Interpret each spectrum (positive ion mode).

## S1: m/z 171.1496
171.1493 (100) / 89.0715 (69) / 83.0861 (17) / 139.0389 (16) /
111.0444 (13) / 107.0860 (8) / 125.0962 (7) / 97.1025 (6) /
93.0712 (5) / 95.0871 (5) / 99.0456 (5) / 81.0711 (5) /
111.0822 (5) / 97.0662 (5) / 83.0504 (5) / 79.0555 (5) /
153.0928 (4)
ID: C9H19N2O+; most likely C9H18N2O as [M+H]+. No structure assigned. Estimated probability 0.90. RT = 3 s.
Possible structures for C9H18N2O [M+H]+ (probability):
3-Cyclohexyl-1,1-dimethylurea, CN(C)C(=O)NC1CCCCC1 (25%)
1-Cyclohexyl-3-ethylurea, CCNC(=O)NC1CCCCC1 (5%)
not listed (70%)

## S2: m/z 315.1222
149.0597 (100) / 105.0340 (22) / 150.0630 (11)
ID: Main product ions: 149.0597 C9H9O2+, 105.0340 C7H5O+. Likely Diethylene glycol dibenzoate, O=C(OCCOCCOC(=O)c1ccccc1)c1ccccc1 or a close isomer (C18H18O5, [M+H]+). Estimated probability 0.89. RT = 14 s.
Possible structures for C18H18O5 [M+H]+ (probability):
Diethylene glycol dibenzoate, O=C(OCCOCCOC(=O)c1ccccc1)c1ccccc1 (42%)
not listed (58%)

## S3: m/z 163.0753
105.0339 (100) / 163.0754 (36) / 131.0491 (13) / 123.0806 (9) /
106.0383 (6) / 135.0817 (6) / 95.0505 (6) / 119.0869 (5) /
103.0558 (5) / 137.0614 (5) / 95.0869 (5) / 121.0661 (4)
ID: C10H11O2+; most likely C10H10O2 as [M+H]+. No structure assigned. A better scan would help confirm this. Estimated probability 0.91. RT = 29 s.
Possible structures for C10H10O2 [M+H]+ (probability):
Benzoylacetone, CC(=O)CC(=O)c1ccccc1 (42%)
Allyl benzoate, C=CCOC(=O)c1ccccc1 (16%)
3-(4-methylpent-3-en-1-ynyl)-2H-furan-5-one, CC(C)=CC#CC1=CC(=O)OC1 (4%)
not listed (38%)

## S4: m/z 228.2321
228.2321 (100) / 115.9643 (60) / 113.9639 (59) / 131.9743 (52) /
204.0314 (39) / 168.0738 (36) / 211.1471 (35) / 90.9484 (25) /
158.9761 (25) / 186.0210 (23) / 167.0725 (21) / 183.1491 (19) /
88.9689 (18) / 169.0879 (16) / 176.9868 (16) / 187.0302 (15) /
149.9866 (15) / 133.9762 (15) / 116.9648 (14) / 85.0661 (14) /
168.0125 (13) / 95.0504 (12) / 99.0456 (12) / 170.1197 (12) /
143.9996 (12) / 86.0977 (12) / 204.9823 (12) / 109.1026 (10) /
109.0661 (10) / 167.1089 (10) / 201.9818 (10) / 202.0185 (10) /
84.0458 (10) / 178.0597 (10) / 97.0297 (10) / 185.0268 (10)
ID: Tentative composition C14H30NO+. A better scan would help confirm this. Some main peaks are unassigned, so the spectrum may be mixed. RT = 31 s

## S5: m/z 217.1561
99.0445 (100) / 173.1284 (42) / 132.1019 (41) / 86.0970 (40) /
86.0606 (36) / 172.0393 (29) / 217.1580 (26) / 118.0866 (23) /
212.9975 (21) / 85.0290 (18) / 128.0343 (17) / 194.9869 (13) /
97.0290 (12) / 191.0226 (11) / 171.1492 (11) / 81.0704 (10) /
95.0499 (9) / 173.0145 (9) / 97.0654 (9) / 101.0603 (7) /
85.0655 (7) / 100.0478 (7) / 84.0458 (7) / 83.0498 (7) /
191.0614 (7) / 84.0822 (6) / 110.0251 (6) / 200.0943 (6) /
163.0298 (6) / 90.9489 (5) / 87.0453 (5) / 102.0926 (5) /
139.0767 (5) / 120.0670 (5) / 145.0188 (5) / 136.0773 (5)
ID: Low-mass fragments fit 132.1019 C6H14NO2+, 118.0866 C5H12NO2+, 99.0445 C5H7O2+, 86.0970 C5H12N+, 86.0606 C4H8NO+. Possible markers: 86.0970 (leucine or isoleucine immonium). RT = 32 s

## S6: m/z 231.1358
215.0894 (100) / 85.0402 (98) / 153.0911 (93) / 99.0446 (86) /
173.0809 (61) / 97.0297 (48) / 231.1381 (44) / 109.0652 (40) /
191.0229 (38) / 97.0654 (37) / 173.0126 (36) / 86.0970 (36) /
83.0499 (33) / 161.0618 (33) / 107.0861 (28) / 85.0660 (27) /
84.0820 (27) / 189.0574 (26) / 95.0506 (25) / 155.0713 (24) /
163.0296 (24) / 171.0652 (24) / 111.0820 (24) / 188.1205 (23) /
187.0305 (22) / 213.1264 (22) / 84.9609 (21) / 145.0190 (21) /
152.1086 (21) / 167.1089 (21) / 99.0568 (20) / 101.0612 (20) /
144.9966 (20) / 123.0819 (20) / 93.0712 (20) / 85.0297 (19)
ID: Neutral losses: H2O to 213.1264. Low-mass fragments fit 109.0652 C7H9O+, 99.0446 C5H7O2+, 97.0654 C6H9O+, 86.0970 C5H12N+, 85.0402 C3H5N2O+. Possible markers: 86.0970 (leucine or isoleucine immonium). RT = 32 s

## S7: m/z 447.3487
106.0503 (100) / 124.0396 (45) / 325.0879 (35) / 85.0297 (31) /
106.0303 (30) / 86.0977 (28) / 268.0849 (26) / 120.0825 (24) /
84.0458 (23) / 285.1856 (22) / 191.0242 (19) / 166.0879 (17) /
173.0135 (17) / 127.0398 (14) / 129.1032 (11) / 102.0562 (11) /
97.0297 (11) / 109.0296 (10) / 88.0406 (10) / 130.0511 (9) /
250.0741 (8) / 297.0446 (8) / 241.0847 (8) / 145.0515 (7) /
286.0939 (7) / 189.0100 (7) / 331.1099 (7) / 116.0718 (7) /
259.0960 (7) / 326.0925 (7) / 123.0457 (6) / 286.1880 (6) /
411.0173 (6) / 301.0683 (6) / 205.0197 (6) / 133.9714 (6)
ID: Low-mass fragments fit 127.0398 C6H7O3+, 124.0396 C6H6NO2+, 106.0503 C3H8NO3+. RT = 32 s

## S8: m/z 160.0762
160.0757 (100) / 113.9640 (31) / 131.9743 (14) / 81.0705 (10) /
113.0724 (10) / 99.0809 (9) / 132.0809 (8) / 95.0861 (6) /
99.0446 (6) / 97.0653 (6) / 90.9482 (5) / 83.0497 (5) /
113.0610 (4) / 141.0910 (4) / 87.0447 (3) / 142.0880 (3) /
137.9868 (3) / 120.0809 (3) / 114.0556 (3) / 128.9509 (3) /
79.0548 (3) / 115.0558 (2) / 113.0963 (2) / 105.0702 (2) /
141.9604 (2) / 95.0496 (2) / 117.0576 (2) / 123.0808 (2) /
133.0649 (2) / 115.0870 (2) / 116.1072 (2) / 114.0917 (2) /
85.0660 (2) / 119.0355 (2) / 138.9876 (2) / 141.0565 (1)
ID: Tentative composition C10H10NO+. May be an in-source fragment. RT = 32 s

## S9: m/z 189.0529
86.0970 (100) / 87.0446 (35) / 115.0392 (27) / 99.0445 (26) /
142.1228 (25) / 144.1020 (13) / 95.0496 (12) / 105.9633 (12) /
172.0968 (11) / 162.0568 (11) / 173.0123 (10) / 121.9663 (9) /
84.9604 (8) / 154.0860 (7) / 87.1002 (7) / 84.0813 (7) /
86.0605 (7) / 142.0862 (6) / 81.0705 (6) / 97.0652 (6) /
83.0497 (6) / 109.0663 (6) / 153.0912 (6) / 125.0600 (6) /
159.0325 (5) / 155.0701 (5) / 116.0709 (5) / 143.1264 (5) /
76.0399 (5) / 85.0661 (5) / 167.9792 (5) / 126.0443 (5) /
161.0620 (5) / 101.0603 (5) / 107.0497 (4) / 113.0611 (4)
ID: Low-mass fragments fit 115.0392 C5H7O3+, 99.0445 C5H7O2+, 95.0496 C6H7O+, 87.0446 C4H7O2+, 84.0813 C5H10N+. RT = 33 s

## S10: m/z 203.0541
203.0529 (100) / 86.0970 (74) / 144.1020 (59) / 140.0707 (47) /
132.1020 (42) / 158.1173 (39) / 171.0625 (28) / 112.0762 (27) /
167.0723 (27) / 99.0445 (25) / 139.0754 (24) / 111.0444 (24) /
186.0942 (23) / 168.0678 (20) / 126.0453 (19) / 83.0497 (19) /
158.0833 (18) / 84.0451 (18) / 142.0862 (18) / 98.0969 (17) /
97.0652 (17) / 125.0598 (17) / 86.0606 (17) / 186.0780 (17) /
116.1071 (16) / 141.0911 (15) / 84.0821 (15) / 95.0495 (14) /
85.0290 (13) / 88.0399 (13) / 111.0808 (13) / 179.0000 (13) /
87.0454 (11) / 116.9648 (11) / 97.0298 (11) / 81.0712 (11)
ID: Tentative composition C7H8N4NaO2+. This ion alone may not settle the call. Some main peaks are unassigned, so the spectrum may be mixed. RT = 33 s

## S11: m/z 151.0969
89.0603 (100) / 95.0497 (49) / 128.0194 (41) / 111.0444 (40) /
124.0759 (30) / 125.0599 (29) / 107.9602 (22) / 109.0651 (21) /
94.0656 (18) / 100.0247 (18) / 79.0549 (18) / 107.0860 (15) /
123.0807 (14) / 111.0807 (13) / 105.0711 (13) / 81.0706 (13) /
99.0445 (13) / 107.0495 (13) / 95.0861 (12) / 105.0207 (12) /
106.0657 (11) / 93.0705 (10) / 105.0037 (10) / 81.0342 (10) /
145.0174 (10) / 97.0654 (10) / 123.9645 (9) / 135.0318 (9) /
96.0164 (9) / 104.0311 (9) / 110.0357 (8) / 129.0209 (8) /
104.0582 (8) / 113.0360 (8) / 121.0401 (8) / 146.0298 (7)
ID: Peaks explained: 89.0603 C4H9O2+, 79.0549 C6H7+. C6H15O4+; most likely C6H14O4 as [M+H]+. No structure assigned. Some main peaks are unassigned, so the spectrum may be mixed. RT = 33 s

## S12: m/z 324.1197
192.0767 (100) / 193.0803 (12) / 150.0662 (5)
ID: Formula candidates: C14H18N3O6+ (score 0.44, explains 89%). Neutral losses: C5H8O4 to 192.0767. RT = 33 s

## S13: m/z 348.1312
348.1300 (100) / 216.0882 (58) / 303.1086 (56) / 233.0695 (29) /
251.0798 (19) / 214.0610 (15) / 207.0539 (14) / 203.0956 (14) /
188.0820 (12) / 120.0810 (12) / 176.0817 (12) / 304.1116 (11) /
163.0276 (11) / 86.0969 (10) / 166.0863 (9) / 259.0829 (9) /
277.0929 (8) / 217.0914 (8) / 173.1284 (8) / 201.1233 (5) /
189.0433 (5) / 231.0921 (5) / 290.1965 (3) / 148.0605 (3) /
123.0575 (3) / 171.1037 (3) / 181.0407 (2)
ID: Fragment formulas: 303.1086 C14H15N4O4+, 216.0882 C10H10N5O+, 214.0610 C11H8N3O2+. [M+H]+ of C15H17N5O5, probably Kinetin Riboside, OCC1OC(n2cnc3c(NCc4ccco4)ncnc32)C(O)C1O. Estimated probability 0.84. RT = 34 s.
Possible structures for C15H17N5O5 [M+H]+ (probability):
Kinetin Riboside, OCC1OC(n2cnc3c(NCc4ccco4)ncnc32)C(O)C1O (84%)
not listed (16%)

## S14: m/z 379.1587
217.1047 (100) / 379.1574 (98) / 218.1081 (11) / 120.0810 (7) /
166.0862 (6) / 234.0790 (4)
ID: C14H28NaO10+; most likely C14H28O10 as [M+Na]+. No structure assigned. Estimated probability 0.88. RT = 34 s.
Possible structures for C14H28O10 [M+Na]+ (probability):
OCCOCCOCCOCCOC1OC(CO)C(O)C(O)C1O (48%)
not listed (52%)

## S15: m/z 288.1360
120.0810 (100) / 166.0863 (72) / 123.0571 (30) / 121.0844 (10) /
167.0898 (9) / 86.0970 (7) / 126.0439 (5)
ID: Low-mass fragments fit 120.0810 C8H10N+, 86.0970 C5H12N+. Possible markers: 120.0810 (phenylalanine immonium). RT = 35 s

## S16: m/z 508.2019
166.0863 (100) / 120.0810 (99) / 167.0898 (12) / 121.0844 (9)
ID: Low-mass fragments fit 120.0810 C8H10N+. Possible markers: 120.0810 (phenylalanine immonium). RT = 35 s

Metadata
Source: Homo sapiens
Instrument: Q Exactive
Preparation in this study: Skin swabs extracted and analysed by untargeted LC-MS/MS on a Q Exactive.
Run details: material: skin swab
Title: MS Person Group 2
Repository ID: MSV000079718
